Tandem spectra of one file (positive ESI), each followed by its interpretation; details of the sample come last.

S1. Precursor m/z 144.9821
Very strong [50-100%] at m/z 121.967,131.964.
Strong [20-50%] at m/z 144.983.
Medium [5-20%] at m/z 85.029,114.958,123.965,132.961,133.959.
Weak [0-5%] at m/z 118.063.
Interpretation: Likely inorganic or metal-containing ion. Retention time: 555 s.

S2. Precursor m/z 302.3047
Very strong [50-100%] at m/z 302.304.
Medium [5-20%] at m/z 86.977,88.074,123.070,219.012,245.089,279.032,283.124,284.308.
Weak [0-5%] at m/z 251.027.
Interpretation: Best ion formula, uncertain: C18H40NO2+. Retention time: 235 s.

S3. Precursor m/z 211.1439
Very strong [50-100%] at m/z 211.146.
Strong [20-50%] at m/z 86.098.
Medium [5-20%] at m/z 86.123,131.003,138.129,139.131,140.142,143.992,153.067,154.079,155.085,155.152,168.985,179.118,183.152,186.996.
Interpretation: Neutral losses: CH4O to 179.118. Fragments with one fitting formula: 140.142 C9H18N+. No formula scored well. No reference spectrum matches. Retention time: 244 s.

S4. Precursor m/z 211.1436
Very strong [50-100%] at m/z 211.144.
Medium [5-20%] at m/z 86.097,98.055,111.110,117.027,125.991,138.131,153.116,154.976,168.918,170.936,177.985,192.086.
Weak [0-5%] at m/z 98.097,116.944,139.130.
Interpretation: C11H19N2O2+; most likely C11H18N2O2 as [M+H]+. No structure assigned. Retention time: 369 s.

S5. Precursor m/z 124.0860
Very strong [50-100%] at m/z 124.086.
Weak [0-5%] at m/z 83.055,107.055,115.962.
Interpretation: Ion formula C6H10N3+; adduct and structure open. A better scan would help confirm this. Retention time: 474 s.

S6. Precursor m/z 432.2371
Very strong [50-100%] at m/z 119.085 [C9H11+].
Strong [20-50%] at m/z 133.064 [C9H9O+],135.078,415.215.
Medium [5-20%] at m/z 87.043 [C4H7O2+],105.070 [C8H9+],109.073,120.090,128.064,147.068,155.002,166.037,175.028,233.074,242.075,254.092,262.087,281.132,290.033,312.953,357.010,411.072.
Interpretation: Ion formula C24H34NO6+; adduct and structure open. A better scan would help confirm this. Retention time: 237 s.

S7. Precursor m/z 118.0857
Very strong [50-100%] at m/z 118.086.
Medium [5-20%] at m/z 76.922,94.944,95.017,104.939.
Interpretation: Best ion formula, uncertain: C5H12NO2+. Retention time: 336 s.

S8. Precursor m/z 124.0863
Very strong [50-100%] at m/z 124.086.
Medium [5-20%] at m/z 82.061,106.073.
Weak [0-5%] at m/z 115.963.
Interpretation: Best ion formula, uncertain: C6H10N3+. Retention time: 417 s.

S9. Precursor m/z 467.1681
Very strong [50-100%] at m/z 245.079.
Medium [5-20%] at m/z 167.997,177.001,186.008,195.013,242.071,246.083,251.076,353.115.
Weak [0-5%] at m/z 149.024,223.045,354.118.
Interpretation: Likely metal adduct ion. Retention time: 211 s.

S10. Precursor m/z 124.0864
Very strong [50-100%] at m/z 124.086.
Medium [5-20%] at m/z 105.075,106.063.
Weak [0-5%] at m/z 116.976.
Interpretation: Best ion formula, uncertain: C6H10N3+. Retention time: 448 s.

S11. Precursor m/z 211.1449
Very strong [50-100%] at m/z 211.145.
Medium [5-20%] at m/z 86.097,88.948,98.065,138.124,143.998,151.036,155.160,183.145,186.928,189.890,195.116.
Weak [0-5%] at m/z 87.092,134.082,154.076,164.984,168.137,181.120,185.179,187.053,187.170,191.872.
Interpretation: Ion formula C11H19N2O2+; adduct and structure open. A better scan would help confirm this. Retention time: 286 s.

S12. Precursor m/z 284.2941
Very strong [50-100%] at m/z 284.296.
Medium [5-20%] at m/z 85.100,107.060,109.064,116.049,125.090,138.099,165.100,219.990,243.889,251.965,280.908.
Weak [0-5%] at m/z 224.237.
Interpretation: C18H38NO+; most likely C18H37NO as [M+H]+. No structure assigned. Retention time: 417 s.

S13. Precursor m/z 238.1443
Very strong [50-100%] at m/z 178.122 [C11H16NO+ loss of C2H4O2],238.145 [precursor].
Medium [5-20%] at m/z 96.092,106.066 [C7H8N+],110.103,120.080 [C8H10N+],121.090,136.104,148.074,150.086,179.127,181.089,232.909.
Weak [0-5%] at m/z 109.104,119.077,132.975,135.052,150.127 [C10H16N+ loss of C3H4O3],162.091,200.997,233.065.
Interpretation: C13H20NO3+; most likely C13H19NO3 as [M+H]+. No structure assigned. Retention time: 205 s.

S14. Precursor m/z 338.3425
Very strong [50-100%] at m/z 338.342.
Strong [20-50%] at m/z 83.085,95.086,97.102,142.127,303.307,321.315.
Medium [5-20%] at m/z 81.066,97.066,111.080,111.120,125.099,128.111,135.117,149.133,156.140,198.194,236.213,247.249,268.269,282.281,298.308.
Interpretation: C22H44NO+; most likely C22H43NO as [M+H]+. No structure assigned. Retention time: 465 s.

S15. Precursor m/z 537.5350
Very strong [50-100%] at m/z 282.280 [C18H36NO+].
Strong [20-50%] at m/z 299.307,537.535 [precursor].
Medium [5-20%] at m/z 281.295 [C18H37N2+],283.280,300.313.
Weak [0-5%] at m/z 123.118,228.077,281.163,404.209,519.525,520.528.
Interpretation: [M+H]+ of C34H68N2O2; a weak lead is N-[2-(hexadecanoylamino)ethyl]hexadecanamide, CCCCCCCCCCCCCCCC(=O)NCCNC(=O)CCCCCCCCCCCCCCC or something close to it. Likely class: Fatty Acyls. A better scan would help confirm this. Retention time: 447 s.
Chance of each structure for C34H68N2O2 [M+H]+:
  0.63 N-[2-(hexadecanoylamino)ethyl]hexadecanamide, CCCCCCCCCCCCCCCC(=O)NCCNC(=O)CCCCCCCCCCCCCCC
  0.37 other

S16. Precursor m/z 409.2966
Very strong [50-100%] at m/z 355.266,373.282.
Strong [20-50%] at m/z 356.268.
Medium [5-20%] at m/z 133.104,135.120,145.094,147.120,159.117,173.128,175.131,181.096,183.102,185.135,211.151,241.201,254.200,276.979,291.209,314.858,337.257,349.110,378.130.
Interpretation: Best ion formula, uncertain: C24H41O5+. Retention time: 205 s.

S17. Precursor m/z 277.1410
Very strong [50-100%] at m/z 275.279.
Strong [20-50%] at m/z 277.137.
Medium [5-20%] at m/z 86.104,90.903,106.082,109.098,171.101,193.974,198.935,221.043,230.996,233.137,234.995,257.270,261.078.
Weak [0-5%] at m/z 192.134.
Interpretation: Ion formula C14H22NaO4+; adduct and structure open. Another ion of the same compound would help confirm this. Much of the strong signal is not assigned to this ion. Retention time: 203 s.

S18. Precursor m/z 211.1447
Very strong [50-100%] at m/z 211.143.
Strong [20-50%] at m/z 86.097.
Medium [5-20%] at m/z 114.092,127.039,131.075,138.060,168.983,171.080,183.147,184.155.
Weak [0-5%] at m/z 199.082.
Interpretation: C11H19N2O2+; most likely C11H18N2O2 as [M+H]+. No structure assigned. Retention time: 498 s.

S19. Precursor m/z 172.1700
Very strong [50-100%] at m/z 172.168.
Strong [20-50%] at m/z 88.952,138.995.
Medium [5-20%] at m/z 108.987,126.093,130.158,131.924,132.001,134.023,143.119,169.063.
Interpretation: Best ion formula, uncertain: C10H22NO+. Retention time: 208 s.

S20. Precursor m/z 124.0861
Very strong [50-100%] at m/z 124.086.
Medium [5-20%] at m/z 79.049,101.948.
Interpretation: Ion formula C6H10N3+; adduct and structure open. A better scan would help confirm this. Retention time: 362 s.

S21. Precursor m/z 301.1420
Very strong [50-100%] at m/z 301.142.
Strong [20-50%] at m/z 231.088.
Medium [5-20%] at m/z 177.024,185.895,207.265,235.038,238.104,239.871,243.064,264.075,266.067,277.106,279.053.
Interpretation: Best ion formula, uncertain: C16H22NaO4+. A better scan would help confirm this. Retention time: 302 s.

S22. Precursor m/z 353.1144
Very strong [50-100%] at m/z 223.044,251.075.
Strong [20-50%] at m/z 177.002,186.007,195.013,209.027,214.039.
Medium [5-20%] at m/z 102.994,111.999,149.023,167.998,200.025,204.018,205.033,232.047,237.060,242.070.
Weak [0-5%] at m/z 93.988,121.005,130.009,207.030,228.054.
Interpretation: Probably not a sample metabolite as such: calcium adduct ion, CaC15H23NO6+. Retention time: 212 s.

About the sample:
Source given for the study: Homo sapiens
MS platform: maXis
Strain: Streptococcus sp. C150
Method: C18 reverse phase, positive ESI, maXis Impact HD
Setting: aerobic
Medium: brain heart infusion broth
Extract: SPE, 100% methanol elution
Material: culture supernatant
Study: HMP cultures full set
Accession: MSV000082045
